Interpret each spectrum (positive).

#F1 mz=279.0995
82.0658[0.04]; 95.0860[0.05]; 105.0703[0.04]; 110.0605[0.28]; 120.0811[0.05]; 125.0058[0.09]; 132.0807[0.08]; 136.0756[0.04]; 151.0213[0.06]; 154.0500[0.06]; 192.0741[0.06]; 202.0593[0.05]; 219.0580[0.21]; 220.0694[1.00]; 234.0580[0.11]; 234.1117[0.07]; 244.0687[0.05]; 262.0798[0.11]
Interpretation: Small ions: 154.0500 C7H8NO3+, 132.0807 C9H10N+, 120.0811 C8H10N+, 110.0605 C6H8NO+. Elutes at 690 s.

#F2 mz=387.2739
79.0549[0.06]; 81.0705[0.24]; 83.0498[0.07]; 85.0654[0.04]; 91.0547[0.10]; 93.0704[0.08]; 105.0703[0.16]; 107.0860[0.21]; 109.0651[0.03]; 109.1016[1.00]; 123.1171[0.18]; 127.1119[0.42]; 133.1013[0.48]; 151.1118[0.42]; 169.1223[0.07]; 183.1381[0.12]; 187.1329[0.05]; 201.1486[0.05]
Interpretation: Best ion formula, uncertain: C21H39O6+. Confidence 0.65. Elutes at 690 s.
Peaks: 79.0549 C6H7+; 81.0705 C6H9+; 83.0498 C5H7O+; 85.0654 C5H9O+; 91.0547 C7H7+; 93.0704 C7H9+; 105.0703 C8H9+; 107.0860 C8H11+; 109.1016 C8H13+; 123.1171 C9H15+; 127.1119 C8H15O+; 133.1013 C10H13+; 151.1118 C10H15O+; 169.1223 C10H17O2+; 183.1381 C11H19O2+; 187.1329 C10H19O3+; 201.1486 C11H21O3+

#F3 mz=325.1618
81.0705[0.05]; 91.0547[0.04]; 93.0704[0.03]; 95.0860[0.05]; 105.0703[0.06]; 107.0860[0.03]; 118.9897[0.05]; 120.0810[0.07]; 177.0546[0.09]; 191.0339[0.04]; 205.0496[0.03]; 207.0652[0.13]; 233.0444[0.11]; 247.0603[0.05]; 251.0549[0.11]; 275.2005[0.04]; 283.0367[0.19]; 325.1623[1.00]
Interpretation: Small ions: 120.0810 C8H10N+, 107.0860 C8H11+, 105.0703 C8H9+, 95.0860 C7H11+, 93.0704 C7H9+, 91.0547 C7H7+, 81.0705 C6H9+. Elutes at 692 s.

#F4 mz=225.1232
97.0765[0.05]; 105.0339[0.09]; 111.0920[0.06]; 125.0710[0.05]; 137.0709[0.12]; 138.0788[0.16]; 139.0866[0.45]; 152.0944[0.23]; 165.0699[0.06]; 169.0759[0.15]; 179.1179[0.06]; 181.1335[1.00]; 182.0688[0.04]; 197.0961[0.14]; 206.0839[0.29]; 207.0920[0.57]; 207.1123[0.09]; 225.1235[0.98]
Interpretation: Likely formula C11H16N2O3 ([M+H]+, ion C11H17N2O3+). Confidence 0.84. Elutes at 692 s.
Peaks: 97.0765 C5H9N2+; 105.0339 C7H5O+; 111.0920 C6H11N2+; 125.0710 C6H9N2O+; 137.0709 C7H9N2O+ (C4H8O2 lost); 138.0788 C7H10N2O+•; 139.0866 C7H11N2O+ (C4H6O2 lost); 152.0944 C8H12N2O+•; 179.1179 C10H15N2O+ (CH2O2 lost); 181.1335 C10H17N2O+ (CO2 lost); 225.1235 C11H17N2O3+ precursor

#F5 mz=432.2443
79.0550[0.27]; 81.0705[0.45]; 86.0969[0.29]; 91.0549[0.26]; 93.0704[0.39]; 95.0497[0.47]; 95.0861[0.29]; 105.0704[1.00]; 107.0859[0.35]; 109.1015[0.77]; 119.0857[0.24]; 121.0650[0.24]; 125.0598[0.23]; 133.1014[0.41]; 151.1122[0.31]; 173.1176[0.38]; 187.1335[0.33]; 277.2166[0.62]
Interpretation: Small ions: 173.1176 C9H17O3+, 151.1122 C10H15O+, 133.1014 C10H13+, 125.0598 C7H9O2+, 121.0650 C8H9O+, 119.0857 C9H11+, 109.1015 C8H13+, 107.0859 C8H11+, 105.0704 C8H9+, 95.0861 C7H11+, 95.0497 C6H7O+, 93.0704 C7H9+, 91.0549 C7H7+, 86.0969 C5H12N+, 81.0705 C6H9+, 79.0550 C6H7+. Elutes at 693 s.

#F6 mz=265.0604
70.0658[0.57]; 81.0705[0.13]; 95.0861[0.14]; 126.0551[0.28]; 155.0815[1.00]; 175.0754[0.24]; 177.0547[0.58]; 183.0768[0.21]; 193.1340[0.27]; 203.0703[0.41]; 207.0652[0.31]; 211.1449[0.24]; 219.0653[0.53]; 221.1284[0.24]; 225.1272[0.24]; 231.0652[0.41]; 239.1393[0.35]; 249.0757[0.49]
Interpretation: Small ions: 155.0815 C7H11N2O2+, 126.0551 C6H8NO2+, 81.0705 C6H9+, 70.0658 C4H8N+. Elutes at 695 s.

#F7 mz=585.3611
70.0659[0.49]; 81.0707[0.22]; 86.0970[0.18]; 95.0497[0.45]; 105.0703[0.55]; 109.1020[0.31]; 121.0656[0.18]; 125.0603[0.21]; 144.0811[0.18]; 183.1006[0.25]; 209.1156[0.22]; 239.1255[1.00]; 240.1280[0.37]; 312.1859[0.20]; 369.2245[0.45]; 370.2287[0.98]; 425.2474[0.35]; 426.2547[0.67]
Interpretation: Small ions: 144.0811 C10H10N+, 125.0603 C7H9O2+, 121.0656 C8H9O+, 109.1020 C8H13+, 105.0703 C8H9+, 95.0497 C6H7O+, 86.0970 C5H12N+. Elutes at 696 s.

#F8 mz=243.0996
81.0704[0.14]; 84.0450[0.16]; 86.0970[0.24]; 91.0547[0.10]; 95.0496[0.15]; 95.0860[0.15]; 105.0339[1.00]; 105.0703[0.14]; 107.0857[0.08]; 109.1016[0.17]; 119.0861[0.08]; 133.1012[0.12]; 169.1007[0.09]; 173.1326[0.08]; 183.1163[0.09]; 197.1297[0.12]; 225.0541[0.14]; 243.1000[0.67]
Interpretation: Small ions: 133.1012 C10H13+, 119.0861 C9H11+, 109.1016 C8H13+, 107.0857 C8H11+, 105.0703 C8H9+, 95.0860 C7H11+, 95.0496 C6H7O+, 91.0547 C7H7+, 86.0970 C5H12N+, 84.0450 C4H6NO+, 81.0704 C6H9+. Elutes at 698 s.

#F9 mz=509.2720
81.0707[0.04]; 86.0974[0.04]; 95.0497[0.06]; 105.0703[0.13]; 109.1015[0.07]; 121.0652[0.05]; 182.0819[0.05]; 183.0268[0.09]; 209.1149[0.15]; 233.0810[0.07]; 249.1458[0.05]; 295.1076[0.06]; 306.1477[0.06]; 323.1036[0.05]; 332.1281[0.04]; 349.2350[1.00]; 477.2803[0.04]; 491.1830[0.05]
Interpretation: Best ion formula, uncertain: C25H42NaO9+. Confidence 0.83. Elutes at 698 s.
Peaks: 95.0497 C6H7O+; 105.0703 C8H9+; 109.1015 C8H13+; 121.0652 C8H9O+; 183.0268 C6H8NaO5+; 209.1149 C10H18NaO3+; 233.0810 C13H13O4+; 249.1458 C13H22NaO3+; 349.2350 C19H34NaO4+

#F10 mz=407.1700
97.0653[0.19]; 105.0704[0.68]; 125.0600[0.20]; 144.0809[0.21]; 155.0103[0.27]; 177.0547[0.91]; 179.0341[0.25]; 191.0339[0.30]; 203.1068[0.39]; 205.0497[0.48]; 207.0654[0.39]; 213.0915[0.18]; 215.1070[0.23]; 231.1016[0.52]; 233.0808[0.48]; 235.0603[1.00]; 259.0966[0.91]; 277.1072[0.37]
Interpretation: Ranked ion formulas (unconfirmed): C21H27O8+, score 0.88. The first would be C21H26O8 as [M+H]+. If C21H27O8+: peaks explained: 277.1072 C15H17O5+, 259.0966 C15H15O4+, 235.0603 C12H11O5+, 233.0808 C13H13O4+, 231.1016 C14H15O3+, 215.1070 C14H15O2+, 213.0915 C14H13O2+, 207.0654 C11H11O4+, 205.0497 C11H9O4+, 203.1068 C13H15O2+, 191.0339 C10H7O4+, 179.0341 C9H7O4+, 177.0547 C10H9O3+, 125.0600 C7H9O2+, 105.0704 C8H9+, 97.0653 C6H9O+. Elutes at 699 s.

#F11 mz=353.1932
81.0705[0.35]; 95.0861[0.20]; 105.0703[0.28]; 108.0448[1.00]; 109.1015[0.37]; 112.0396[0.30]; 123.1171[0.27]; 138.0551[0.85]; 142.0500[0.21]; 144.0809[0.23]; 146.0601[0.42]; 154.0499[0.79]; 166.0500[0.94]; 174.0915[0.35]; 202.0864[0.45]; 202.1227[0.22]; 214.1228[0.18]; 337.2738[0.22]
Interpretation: Small ions: 144.0809 C10H10N+, 142.0500 C6H8NO3+, 138.0551 C7H8NO2+, 123.1171 C9H15+, 112.0396 C5H6NO2+, 109.1015 C8H13+, 108.0448 C6H6NO+, 105.0703 C8H9+, 95.0861 C7H11+, 81.0705 C6H9+. Elutes at 700 s.

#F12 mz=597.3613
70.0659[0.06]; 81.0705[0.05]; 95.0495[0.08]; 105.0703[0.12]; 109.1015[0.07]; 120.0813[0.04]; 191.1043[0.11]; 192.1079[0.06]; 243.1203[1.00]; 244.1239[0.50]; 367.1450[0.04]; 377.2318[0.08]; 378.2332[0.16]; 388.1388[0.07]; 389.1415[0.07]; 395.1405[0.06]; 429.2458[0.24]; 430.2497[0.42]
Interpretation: Small ions: 109.1015 C8H13+, 105.0703 C8H9+, 95.0495 C6H7O+. Elutes at 701 s.

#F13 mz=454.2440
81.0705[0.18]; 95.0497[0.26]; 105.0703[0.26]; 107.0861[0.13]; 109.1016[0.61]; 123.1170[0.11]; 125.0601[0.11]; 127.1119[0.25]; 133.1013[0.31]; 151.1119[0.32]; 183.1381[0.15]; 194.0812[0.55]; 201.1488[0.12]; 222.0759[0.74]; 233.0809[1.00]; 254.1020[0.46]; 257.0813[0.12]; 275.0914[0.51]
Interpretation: Ranked ion formulas (unconfirmed): C23H36NO8+, score 0.62. The first would be C23H32O8 as [M+NH4]+. If C23H36NO8+: fragments: 233.0809 C13H13O4+, 222.0759 C11H12NO4+, 201.1488 C11H21O3+, 194.0812 C10H12NO3+, 183.1381 C11H19O2+, 151.1119 C10H15O+, 133.1013 C10H13+, 127.1119 C8H15O+, 125.0601 C7H9O2+, 123.1170 C9H15+, 109.1016 C8H13+, 107.0861 C8H11+, 105.0703 C8H9+, 95.0497 C6H7O+, 81.0705 C6H9+. Elutes at 703 s.

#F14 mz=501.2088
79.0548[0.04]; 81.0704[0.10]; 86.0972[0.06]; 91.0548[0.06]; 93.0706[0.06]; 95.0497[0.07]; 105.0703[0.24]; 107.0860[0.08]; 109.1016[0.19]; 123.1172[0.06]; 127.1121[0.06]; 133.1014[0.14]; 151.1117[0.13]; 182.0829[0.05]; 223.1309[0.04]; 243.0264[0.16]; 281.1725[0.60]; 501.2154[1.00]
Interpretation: Small ions: 151.1117 C10H15O+, 133.1014 C10H13+, 127.1121 C8H15O+, 123.1172 C9H15+, 109.1016 C8H13+, 107.0860 C8H11+, 105.0703 C8H9+, 95.0497 C6H7O+, 93.0706 C7H9+, 91.0548 C7H7+, 86.0972 C5H12N+, 81.0704 C6H9+, 79.0548 C6H7+. Elutes at 704 s.

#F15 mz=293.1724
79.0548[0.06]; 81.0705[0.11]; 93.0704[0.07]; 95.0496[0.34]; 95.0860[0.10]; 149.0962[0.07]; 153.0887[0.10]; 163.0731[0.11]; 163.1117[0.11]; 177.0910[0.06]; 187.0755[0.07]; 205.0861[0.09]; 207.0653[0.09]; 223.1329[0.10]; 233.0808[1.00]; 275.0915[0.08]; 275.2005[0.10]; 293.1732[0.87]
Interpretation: Ion formula C15H26NaO4+; adduct and structure open. A better scan would help confirm this. Elutes at 705 s.

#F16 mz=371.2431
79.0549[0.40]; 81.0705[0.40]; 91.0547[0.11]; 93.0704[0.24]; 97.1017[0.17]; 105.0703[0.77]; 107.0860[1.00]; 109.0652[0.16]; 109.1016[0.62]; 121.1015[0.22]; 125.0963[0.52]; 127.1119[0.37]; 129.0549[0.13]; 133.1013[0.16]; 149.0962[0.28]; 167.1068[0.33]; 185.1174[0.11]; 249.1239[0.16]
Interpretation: Best ion formula, uncertain: C20H35O6+. Confidence 0.79. Elutes at 706 s.
Peaks: 79.0549 C6H7+; 81.0705 C6H9+; 91.0547 C7H7+; 93.0704 C7H9+; 97.1017 C7H13+; 105.0703 C8H9+; 107.0860 C8H11+; 109.0652 C7H9O+; 109.1016 C8H13+; 121.1015 C9H13+; 125.0963 C8H13O+; 127.1119 C8H15O+; 129.0549 C6H9O3+; 133.1013 C10H13+; 149.0962 C10H13O+; 167.1068 C10H15O2+; 185.1174 C10H17O3+

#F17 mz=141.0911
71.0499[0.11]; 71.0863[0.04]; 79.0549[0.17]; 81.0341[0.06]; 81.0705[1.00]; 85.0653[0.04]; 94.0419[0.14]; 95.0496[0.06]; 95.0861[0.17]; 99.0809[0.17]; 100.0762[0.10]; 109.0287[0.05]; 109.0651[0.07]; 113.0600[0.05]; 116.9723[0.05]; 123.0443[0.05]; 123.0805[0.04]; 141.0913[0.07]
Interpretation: Likely formula C8H12O2 ([M+H]+, ion C8H13O2+). Confidence 0.73. Elutes at 707 s.
Peaks: 71.0499 C4H7O+ (C4H6O lost); 71.0863 C5H11+ (C3H2O2 lost); 79.0549 C6H7+ (C2H6O2 lost); 81.0341 C5H5O+ (C3H8O lost); 81.0705 C6H9+ (C2H4O2 lost); 94.0419 C6H6O+•; 95.0496 C6H7O+ (C2H6O lost); 95.0861 C7H11+ (CH2O2 lost); 99.0809 C6H11O+ (C2H2O lost); 109.0651 C7H9O+ (CH4O lost); 113.0600 C6H9O2+ (C2H4 lost); 141.0913 C8H13O2+ precursor

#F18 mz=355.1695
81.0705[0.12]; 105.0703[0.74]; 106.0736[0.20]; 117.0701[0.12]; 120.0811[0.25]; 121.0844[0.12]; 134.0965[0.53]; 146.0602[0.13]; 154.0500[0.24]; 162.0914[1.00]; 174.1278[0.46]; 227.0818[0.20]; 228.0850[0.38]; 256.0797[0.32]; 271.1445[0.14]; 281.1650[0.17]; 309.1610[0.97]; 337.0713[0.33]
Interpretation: Small ions: 174.1278 C12H16N+, 154.0500 C7H8NO3+, 134.0965 C9H12N+, 120.0811 C8H10N+, 117.0701 C9H9+, 105.0703 C8H9+, 81.0705 C6H9+. Elutes at 707 s.

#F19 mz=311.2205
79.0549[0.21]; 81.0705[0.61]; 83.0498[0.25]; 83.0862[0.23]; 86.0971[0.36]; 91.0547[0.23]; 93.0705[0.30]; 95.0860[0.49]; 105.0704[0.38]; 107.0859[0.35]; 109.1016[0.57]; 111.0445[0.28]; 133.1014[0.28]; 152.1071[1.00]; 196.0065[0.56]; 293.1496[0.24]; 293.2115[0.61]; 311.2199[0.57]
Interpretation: Precursor loses H2O to 293.2115. Small ions: 133.1014 C10H13+, 111.0445 C6H7O2+, 109.1016 C8H13+, 107.0859 C8H11+, 105.0704 C8H9+, 95.0860 C7H11+, 93.0705 C7H9+, 91.0547 C7H7+, 86.0971 C5H12N+, 83.0862 C6H11+, 83.0498 C5H7O+, 81.0705 C6H9+, 79.0549 C6H7+. Elutes at 710 s.

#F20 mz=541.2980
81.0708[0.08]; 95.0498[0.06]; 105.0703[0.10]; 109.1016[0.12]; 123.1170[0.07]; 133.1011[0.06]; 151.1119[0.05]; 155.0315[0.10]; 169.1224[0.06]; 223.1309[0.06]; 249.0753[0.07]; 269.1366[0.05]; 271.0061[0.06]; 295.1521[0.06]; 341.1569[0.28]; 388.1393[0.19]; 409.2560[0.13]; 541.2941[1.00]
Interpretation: Precursor loses C5H8O4 to 409.2560. Small ions: 169.1224 C10H17O2+, 151.1119 C10H15O+, 133.1011 C10H13+, 123.1170 C9H15+, 109.1016 C8H13+, 105.0703 C8H9+, 95.0498 C6H7O+. Elutes at 715 s.

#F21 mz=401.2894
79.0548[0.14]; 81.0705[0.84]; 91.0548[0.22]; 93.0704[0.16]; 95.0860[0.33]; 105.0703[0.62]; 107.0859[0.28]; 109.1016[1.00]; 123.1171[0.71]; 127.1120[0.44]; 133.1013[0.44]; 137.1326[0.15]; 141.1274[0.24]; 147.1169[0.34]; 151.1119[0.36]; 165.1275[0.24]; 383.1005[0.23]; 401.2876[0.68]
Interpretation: Ranked ion formulas (unconfirmed): C22H41O6+, score 0.84. The first would be C22H40O6 as [M+H]+. If C22H41O6+: assigned ions: 165.1275 C11H17O+, 151.1119 C10H15O+, 147.1169 C11H15+, 141.1274 C9H17O+, 137.1326 C10H17+, 133.1013 C10H13+, 127.1120 C8H15O+, 123.1171 C9H15+, 109.1016 C8H13+, 107.0859 C8H11+, 105.0703 C8H9+, 95.0860 C7H11+, 93.0704 C7H9+, 91.0548 C7H7+, 81.0705 C6H9+, 79.0548 C6H7+. Elutes at 716 s.

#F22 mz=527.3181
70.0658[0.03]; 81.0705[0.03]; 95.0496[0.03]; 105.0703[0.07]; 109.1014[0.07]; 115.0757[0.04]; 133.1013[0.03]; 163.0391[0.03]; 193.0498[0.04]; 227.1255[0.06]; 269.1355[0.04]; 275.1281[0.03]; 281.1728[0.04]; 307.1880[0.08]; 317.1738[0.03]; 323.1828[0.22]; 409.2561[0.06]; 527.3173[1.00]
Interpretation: Small ions: 133.1013 C10H13+, 115.0757 C6H11O2+, 109.1014 C8H13+, 105.0703 C8H9+, 95.0496 C6H7O+, 81.0705 C6H9+, 70.0658 C4H8N+. Elutes at 717 s.

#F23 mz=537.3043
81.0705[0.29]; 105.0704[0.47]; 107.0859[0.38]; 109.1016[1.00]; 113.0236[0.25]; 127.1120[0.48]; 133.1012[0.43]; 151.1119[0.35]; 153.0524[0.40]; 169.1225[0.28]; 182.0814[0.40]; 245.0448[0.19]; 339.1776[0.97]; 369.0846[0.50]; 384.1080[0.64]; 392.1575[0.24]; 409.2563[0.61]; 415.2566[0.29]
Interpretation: Small ions: 169.1225 C10H17O2+, 151.1119 C10H15O+, 133.1012 C10H13+, 127.1120 C8H15O+, 113.0236 C5H5O3+, 109.1016 C8H13+, 107.0859 C8H11+, 105.0704 C8H9+, 81.0705 C6H9+. Elutes at 719 s.

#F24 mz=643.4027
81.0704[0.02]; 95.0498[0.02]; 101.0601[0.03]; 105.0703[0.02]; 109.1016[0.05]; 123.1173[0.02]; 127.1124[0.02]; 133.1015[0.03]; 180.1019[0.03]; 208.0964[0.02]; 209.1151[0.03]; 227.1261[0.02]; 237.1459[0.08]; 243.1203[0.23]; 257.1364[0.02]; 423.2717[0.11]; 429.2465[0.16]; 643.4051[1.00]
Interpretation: Small ions: 133.1015 C10H13+, 127.1124 C8H15O+, 123.1173 C9H15+, 109.1016 C8H13+, 105.0703 C8H9+, 101.0601 C5H9O2+, 95.0498 C6H7O+, 81.0704 C6H9+. Ranked ion formulas (unconfirmed): C32H60NaO11+, score 0.18. Elutes at 719 s.

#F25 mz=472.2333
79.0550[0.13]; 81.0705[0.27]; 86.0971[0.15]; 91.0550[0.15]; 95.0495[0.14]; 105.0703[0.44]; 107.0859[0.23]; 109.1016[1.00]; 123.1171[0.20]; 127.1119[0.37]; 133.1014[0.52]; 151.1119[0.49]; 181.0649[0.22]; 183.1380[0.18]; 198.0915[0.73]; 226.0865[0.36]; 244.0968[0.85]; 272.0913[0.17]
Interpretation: Best ion formula, uncertain: C26H34NO7+. Confidence 0.62. Elutes at 720 s.
Peaks: 79.0550 C6H7+; 81.0705 C6H9+; 86.0971 C5H12N+; 91.0550 C7H7+; 95.0495 C6H7O+; 105.0703 C8H9+; 107.0859 C8H11+; 109.1016 C8H13+; 123.1171 C9H15+; 127.1119 C8H15O+; 133.1014 C10H13+; 151.1119 C10H15O+; 181.0649 C13H9O+; 183.1380 C11H19O2+; 198.0915 C13H12NO+; 226.0865 C14H12NO2+; 244.0968 C14H14NO3+

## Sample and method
Organism listed for the study: Streptomyces
Instrument: Q Exactive
Sample metadata: extract: methanol; genotype: wild type
Title: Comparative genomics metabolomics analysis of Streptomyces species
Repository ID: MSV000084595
